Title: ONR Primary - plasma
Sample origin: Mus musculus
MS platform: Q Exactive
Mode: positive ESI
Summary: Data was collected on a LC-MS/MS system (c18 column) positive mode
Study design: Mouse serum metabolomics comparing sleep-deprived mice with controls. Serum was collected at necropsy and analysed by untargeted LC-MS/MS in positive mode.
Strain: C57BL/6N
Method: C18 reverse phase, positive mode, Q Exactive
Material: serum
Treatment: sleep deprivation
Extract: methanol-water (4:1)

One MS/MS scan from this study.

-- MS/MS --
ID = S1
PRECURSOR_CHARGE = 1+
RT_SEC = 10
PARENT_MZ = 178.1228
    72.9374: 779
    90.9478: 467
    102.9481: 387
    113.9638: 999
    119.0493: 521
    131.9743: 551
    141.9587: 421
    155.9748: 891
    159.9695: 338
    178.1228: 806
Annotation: Best ion formula, uncertain: C11H16NO+. Some main peaks are unassigned, so the spectrum may be mixed.
